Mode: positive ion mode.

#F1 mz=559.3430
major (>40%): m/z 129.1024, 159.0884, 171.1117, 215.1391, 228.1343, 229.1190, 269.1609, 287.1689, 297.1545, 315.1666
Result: Ion C25H47N6O8+, likely [M+H]+ of C25H46N6O8; structure open. It comes off at 243 s.
Peaks:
171.1117: C8H15N2O2+
215.1391: C10H19N2O3+
228.1343: C10H18N3O3+
269.1609: C12H21N4O3+
287.1689: C12H23N4O4+
315.1666: C13H23N4O5+

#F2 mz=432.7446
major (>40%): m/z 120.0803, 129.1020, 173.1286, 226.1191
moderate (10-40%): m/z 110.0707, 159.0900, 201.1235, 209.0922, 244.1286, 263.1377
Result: By mass alone: 110.0707 C5H8N3+. Often a marker: 110.0707 (histidine immonium); isomers are possible. No formula scored well. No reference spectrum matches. It comes off at 247 s.

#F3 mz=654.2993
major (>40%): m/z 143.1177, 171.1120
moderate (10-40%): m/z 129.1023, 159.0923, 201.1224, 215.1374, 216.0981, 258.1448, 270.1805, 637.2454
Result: No formula scored well. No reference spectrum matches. It comes off at 246 s.

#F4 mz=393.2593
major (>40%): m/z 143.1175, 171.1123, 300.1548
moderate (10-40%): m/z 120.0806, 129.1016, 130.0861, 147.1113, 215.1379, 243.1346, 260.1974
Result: No formula scored well. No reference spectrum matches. It comes off at 248 s.

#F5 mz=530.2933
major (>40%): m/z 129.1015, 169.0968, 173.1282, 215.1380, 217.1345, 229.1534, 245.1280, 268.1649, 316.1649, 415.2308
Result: Ion C27H40N5O6+, likely [M+H]+ of C27H39N5O6; structure open. A better scan would help confirm this. It comes off at 245 s.
Chance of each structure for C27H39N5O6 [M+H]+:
CC(NC(=O)C1CCCN1C(=O)C(N)Cc1ccccc1)C(=O)NC(C(=O)N1CCCC1C(=O)O)C(C)C (in silico), p=11%
something else, p=89%
Peaks:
169.0968: C8H13N2O2+
173.1282: C8H17N2O2+
215.1380: C10H19N2O3+
217.1345: C13H17N2O+
229.1534: C11H21N2O3+
245.1280: C14H17N2O2+
268.1649: C13H22N3O3+
316.1649: C17H22N3O3+
415.2308: C22H31N4O4+

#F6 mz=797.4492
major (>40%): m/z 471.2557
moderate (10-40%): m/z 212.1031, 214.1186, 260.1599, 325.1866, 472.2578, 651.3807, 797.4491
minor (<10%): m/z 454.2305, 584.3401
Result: Ion C35H61N10O11+, likely [M+H]+ of C35H60N10O11; structure open. It comes off at 244 s.
Peaks:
212.1031: C9H14N3O3+
214.1186: C9H16N3O3+
797.4491: precursor

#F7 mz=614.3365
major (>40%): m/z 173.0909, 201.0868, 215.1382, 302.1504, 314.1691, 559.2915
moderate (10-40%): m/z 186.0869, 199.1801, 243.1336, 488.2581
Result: No formula scored well. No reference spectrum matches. It comes off at 246 s.

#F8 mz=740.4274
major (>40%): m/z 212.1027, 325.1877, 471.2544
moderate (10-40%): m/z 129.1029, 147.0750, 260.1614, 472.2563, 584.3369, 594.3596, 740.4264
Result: Ion C33H58N9O10+, likely [M+H]+ of C33H57N9O10; structure open. It comes off at 247 s.
Peaks:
212.1027: C9H14N3O3+
740.4264: precursor

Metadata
Sample origin: Mus musculus
Mass spectrometer: maXis
Study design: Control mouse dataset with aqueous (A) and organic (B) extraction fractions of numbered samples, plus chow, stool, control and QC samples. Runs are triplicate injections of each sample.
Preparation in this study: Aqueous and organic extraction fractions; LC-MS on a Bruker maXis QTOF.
Extract: aqueous
Data set: Mouse dataset
Repository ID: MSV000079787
